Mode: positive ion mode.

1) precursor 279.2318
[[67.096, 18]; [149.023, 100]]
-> Tentative composition C18H31O2+. A better scan would help confirm this. Much of the strong signal is not assigned to this ion. The spectrum may be mixed. It comes off at 1.7 min. Energy setting: 30.

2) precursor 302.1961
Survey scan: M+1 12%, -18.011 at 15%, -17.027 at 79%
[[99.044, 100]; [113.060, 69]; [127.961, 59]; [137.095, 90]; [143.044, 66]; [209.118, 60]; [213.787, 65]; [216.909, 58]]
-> Tentative composition C15H28NO5+. It comes off at 1.7 min. Energy setting: 30.

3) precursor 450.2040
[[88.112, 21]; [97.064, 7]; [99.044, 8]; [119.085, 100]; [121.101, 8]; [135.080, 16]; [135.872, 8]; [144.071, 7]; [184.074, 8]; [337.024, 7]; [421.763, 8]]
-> Low-mass fragments fit 135.080 C9H11O+, 121.101 C9H13+, 119.085 C9H11+, 99.044 C5H7O2+, 97.064 C6H9O+, 88.112 C5H14N+. Tentative formulas, best first: C24H33ClNO5+ (score 0.31, explains 73%); C28H29NNaO3+ (score 0.08, explains 73%). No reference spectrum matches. The spectrum may be mixed. It comes off at 1.7 min. Energy setting: 30.

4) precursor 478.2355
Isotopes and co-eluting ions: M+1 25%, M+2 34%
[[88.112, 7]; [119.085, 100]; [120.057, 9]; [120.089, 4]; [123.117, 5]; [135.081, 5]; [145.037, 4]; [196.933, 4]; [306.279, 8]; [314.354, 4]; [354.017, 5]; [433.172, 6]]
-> Low-mass fragments fit 123.117 C9H15+, 119.085 C9H11+, 88.112 C5H14N+. Tentative formulas, best first: C26H37ClNO5+ (score 0.26, explains 64%). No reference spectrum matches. It comes off at 1.7 min. Energy setting: 30.

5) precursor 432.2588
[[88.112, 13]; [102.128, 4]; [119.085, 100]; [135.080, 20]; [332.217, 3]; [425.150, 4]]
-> Tentative formulas, best first: C21H38NO8+ (score 0.85, explains 84%). Assuming C21H38NO8+: fragments: 135.080 C9H11O+, 119.085 C9H11+. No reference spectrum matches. The spectrum may be mixed. It comes off at 1.7 min. Energy setting: 30.

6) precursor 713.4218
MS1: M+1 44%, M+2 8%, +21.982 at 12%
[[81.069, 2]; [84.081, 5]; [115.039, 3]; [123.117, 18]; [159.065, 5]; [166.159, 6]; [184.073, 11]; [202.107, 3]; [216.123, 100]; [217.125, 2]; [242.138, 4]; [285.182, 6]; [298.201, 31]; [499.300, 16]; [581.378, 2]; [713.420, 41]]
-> Tentative composition C36H61N2O12+. It comes off at 1.7 min. Energy setting: 30.
Fragment ions: 713.420 C36H61N2O12+ (precursor); 499.300 C25H43N2O8+; 298.201 C16H28NO4+; 242.138 C12H20NO4+; 216.123 C10H18NO4+; 184.073 C9H12O4+•; 166.159 C11H20N+; 159.065 C7H11O4+; 123.117 C9H15+; 84.081 C5H10N+

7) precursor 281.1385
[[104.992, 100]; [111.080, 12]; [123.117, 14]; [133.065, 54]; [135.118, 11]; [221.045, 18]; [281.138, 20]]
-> Low-mass fragments fit 123.117 C9H15+, 111.080 C7H11O+. No confident formula. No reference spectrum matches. The spectrum may be mixed. It comes off at 1.7 min. Energy setting: 30.

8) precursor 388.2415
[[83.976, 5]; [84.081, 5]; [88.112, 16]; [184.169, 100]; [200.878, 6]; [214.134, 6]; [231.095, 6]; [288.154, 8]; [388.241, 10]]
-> Tentative formulas, best first: C22H34N3OS+ (score 0.88, explains 84%). The first would be C22H33N3OS as [M+H]+. Assuming C22H34N3OS+: fragment formulas: 231.095 C13H15N2S+, 214.134 C13H16N3+, 184.169 C11H22NO+, 88.112 C5H14N+, 84.081 C5H10N+. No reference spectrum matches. The spectrum may be mixed. It comes off at 1.7 min. Energy setting: 30.

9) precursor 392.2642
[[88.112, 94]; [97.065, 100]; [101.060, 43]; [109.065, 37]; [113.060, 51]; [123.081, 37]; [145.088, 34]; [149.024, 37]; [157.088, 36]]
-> Tentative composition C19H38NO7+. The spectrum may be mixed. It comes off at 1.7 min. Energy setting: 30.
Fragment ions: 157.088 C11H11N+•; 149.024 C8H5O3+; 145.088 C10H11N+•; 123.081 C8H11O+; 113.060 C6H9O2+; 109.065 C7H9O+; 101.060 C5H9O2+; 97.065 C6H9O+; 88.112 C5H14N+

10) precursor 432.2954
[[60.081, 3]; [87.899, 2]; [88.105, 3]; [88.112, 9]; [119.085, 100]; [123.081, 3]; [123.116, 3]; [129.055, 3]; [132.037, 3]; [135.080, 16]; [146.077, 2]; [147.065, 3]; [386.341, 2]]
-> Tentative formulas, best first: C22H42NO7+ (score 0.92, explains 71%). Assuming C22H42NO7+: fragments: 135.080 C9H11O+, 119.085 C9H11+, 88.112 C5H14N+. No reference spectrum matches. The spectrum may be mixed. It comes off at 1.7 min. Energy setting: 30.

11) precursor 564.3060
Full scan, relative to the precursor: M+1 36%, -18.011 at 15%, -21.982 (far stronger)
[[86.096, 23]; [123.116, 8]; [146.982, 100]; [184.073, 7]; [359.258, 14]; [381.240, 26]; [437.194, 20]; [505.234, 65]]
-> Tentatively the lipid LPC 20:5 (C28H48NO7P, [M+Na]+). It comes off at 1.7 min. Energy setting: 30.
Fragment ions: 437.194 C20H33NNaO6P+•; 359.258 C23H35O3+; 146.982 C2H5NaO4P+; 123.116 C9H15+; 86.096 C5H12N+

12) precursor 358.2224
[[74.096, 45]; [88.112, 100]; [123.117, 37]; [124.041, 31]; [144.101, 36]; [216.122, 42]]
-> Tentative composition C18H32NO6+. A better scan would help confirm this. The spectrum may be mixed. It comes off at 1.7 min. Energy setting: 30.
Fragment ions: 216.122 C10H18NO4+; 144.101 C7H14NO2+; 123.117 C9H15+; 88.112 C5H14N+; 74.096 C4H12N+

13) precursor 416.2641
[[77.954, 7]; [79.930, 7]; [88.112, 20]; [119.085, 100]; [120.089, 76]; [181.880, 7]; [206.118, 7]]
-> Low-mass fragments fit 119.085 C9H11+, 88.112 C5H14N+. No confident formula. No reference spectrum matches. The spectrum may be mixed. It comes off at 1.7 min. Energy setting: 30.

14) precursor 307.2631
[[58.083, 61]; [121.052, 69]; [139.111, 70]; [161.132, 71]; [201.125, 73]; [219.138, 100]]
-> Composition C20H35O2+; not identified further. A better scan would help confirm this. Much of the strong signal is not assigned to this ion. The spectrum may be mixed. It comes off at 1.7 min. Energy setting: 30.

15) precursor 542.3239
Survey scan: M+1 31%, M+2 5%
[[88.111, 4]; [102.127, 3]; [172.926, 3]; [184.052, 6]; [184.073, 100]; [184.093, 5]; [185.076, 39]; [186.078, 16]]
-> Likely the lipid LPC 20:5 (C28H48NO7P, [M+H]+). It comes off at 1.7 min. Energy setting: 30.
Fragment ions: 184.073 C5H15NO4P+; 88.111 C5H14N+

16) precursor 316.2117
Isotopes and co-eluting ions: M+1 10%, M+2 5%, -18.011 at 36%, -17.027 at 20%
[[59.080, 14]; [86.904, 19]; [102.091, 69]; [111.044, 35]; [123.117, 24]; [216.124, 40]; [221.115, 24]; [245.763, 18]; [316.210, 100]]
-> Composition C16H30NO5+; not identified further. A better scan would help confirm this. It comes off at 1.7 min. Energy setting: 30.
Fragment ions: 316.210 C16H30NO5+ (precursor); 123.117 C9H15+; 111.044 C6H7O2+; 102.091 C5H12NO+
Structure candidates for C16H29NO5 [M+H]+, most likely first: 0.31 COC(=O)CCC(=O)OCCN1C(C)(C)CC(O)CC1(C)C; 0.69 something else

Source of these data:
MS platform: Thermo Orbitrap ID-X Tribrid
Method: positive mode lipidomics, C18
Run type: pooled QC
This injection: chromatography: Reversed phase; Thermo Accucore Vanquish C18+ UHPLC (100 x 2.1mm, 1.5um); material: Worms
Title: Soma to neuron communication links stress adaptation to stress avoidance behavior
